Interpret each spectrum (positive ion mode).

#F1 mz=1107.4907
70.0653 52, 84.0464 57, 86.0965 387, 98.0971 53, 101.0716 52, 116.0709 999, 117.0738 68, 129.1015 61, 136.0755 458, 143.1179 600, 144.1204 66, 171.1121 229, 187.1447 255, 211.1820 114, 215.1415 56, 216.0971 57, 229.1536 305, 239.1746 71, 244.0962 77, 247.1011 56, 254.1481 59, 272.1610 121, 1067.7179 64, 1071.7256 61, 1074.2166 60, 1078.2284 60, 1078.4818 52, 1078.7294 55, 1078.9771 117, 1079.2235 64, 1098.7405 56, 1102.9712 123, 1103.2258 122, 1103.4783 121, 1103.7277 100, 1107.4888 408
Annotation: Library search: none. Formula: undetermined. Low-mass fragments fit 143.1179 C7H15N2O+, 136.0755 C8H10NO+, 116.0709 C5H10NO2+, 86.0965 C5H12N+, 70.0653 C4H8N+. Often a marker: 136.0755 (tyrosine immonium), 86.0965 (leucine or isoleucine immonium); isomers are possible. Observed at 5.3 min.

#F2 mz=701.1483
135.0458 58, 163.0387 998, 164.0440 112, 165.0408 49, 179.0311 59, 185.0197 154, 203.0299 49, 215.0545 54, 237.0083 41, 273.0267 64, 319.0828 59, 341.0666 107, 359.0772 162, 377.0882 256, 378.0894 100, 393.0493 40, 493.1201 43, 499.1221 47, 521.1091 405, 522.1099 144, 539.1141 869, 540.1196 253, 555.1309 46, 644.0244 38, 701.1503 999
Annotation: [M+Na]+ of C34H30O15; best candidate, uncertain: 3,4,5-tricaffeoylquinic acid, O=C(C=Cc1ccc(O)c(O)c1)OC1CC(O)(C(=O)O)CC(OC(=O)C=Cc2ccc(O)c(O)c2)C1OC(=O)C=Cc1ccc(O)c(O)c1. Observed at 4.6 min.

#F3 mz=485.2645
79.0549 27, 81.0706 77 (C6H9+), 83.0851 33, 93.0697 20, 95.0859 87 (C7H11+), 97.0674 21, 97.1013 22, 105.0704 31, 109.1019 59 (C8H13+), 119.0859 27, 121.0999 27, 123.0793 26, 123.1155 67, 133.1005 49 (C10H13+), 135.1184 35, 137.1296 25, 147.1140 24, 148.9973 999 (C2H7NaO4P+), 150.0002 24, 167.0085 87 (C2H9NaO5P+), 223.0345 73 (C5H13NaO6P+), 263.2347 32, 264.2357 25, 337.2740 875 (C21H37O3+ (loss of C2H6NaO4P)), 338.2761 223, 339.2828 41, 359.2547 52 (C21H36NaO3+ (loss of C2H7O4P)), 377.2665 37, 485.2634 563 (C23H43NaO7P+ (precursor))
Annotation: [M+Na]+ of C23H43O7P; a weak lead is CCCCCC=CCC=CCCCCCCCC(=O)OCC(O)COP(=O)(O)OCC or something close to it. Observed at 7.4 min.
Possible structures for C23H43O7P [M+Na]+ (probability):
CCCCCC=CCC=CCCCCCCCC(=O)OCC(O)COP(=O)(O)OCC (35%)
CCCCCC=CCC=CCCCCCCCC(=O)OCC(O)COP(=O)(OC)OC (in silico) (7%)
something else (58%)

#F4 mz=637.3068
147.1178 101 (C11H15+), 239.0464 38, 295.1090 28, 337.0233 311 (C11H15O8P2+), 338.0264 51, 393.0866 367 (C15H23O8P2+), 394.0915 75, 469.1176 56 (C21H27O8P2+ (loss of C12H24)), 525.1802 303 (C25H35O8P2+ (loss of C8H16)), 526.1838 106, 581.2437 999 (C29H43O8P2+ (loss of C4H8)), 582.2469 368, 583.2532 49, 637.3052 348 (C33H51O8P2+ (precursor))
Annotation: Ion formula probably C33H51O8P2+. Observed at 8.7 min.
Possible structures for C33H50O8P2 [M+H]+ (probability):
CC(C)(C)c1ccc(OP2(=O)OCC3(CO2)COP(=O)(Oc2ccc(C(C)(C)C)cc2C(C)(C)C)OC3)c(C(C)(C)C)c1 (47%)
something else (53%)

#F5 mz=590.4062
140.1438 32 (C9H18N+), 253.2070 35, 572.3947 106 (C34H54NO6+ (loss of H2O)), 573.3872 44, 574.3721 36, 590.4053 999 (C34H56NO7+ (precursor))
Annotation: Ion formula probably C34H56NO7+. Observed at 4.6 min.
Possible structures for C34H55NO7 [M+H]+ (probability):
CCC=C(C)C(O)CCC(C)C=CC1CCC(C)C(=O)CC(=O)NC(C)CCC(=O)C(C)C(O)C(C)C=C(C)C(=O)O1 (12%)
something else (88%)

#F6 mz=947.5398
148.9975 202 (C2H7NaO4P+), 337.2772 72, 359.2674 60, 485.2653 999, 486.2707 408, 487.2693 93, 507.2448 89, 508.2523 52
Annotation: Ion formula probably C46H86NaO14P2+. Observed at 7.5 min.

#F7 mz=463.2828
81.0700 53 (C6H9+), 93.0700 20, 95.0853 68 (C7H11+), 97.1006 21, 98.9843 96 (H4O4P+), 105.0689 22, 107.0862 32, 109.1015 68 (C8H13+), 119.0850 28, 121.1008 28, 123.1171 55 (C9H15+), 127.0149 114 (C2H8O4P+), 133.1008 36, 135.1162 23, 137.1310 22, 147.1165 28, 149.1316 21, 155.0104 69 (C3H8O5P+), 161.1316 28, 175.1481 21, 183.0409 75 (C5H12O5P+), 201.0530 52 (C5H14O6P+), 245.2294 21, 263.2374 44 (C18H31O+), 337.2741 999 (C21H37O3+ (loss of C2H7O4P)), 338.2776 240, 339.2823 32
Annotation: [M+H]+ of C23H43O7P; a weak lead is CCCCCC=CCC=CCCCCCCCC(=O)OCC(O)COP(=O)(O)OCC or something close to it. Observed at 7.4 min.
Possible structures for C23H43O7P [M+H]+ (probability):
CCCCCC=CCC=CCCCCCCCC(=O)OCC(O)COP(=O)(O)OCC (41%)
CCCCCC=CCC=CCCCCCCCC(=O)OC(CO)COP(=O)(O)OCC (in silico) (5%)
something else (54%)

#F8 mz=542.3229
86.0972 56 (C5H12N+), 95.0862 27, 104.1066 33, 133.1013 30, 146.9816 999 (C2H5NaO4P+), 147.9836 28, 164.9928 46 (C2H7NaO5P+), 240.1004 46, 337.2740 798 (C21H37O3+), 338.2782 212, 339.2830 22, 359.2569 82 (C21H36NaO3+ (loss of C5H14NO4P)), 360.2592 26, 483.2487 795 (C23H41NaO7P+ (loss of C3H9N)), 484.2528 226, 485.2547 27, 542.3207 399 (C26H50NNaO7P+ (precursor))
Annotation: C26H50NNaO7P+; most likely C26H50NO7P as [M+Na]+. No structure assigned. Observed at 6.7 min.

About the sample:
Species: Solanum lycopersicum
Acquired on: maXis
Sample metadata: organic: yes; method: C18 reverse phase, positive ESI, maXis Impact; strain: cherry tomato; time: day 0; treatment: fresh; material: tomato fruit; extract: ethanol-water (19:1); setting: Grocery Store
Study: Sytem wide MS class 2018 Food group 2 tomato
Keywords: tomato, food, GFOP
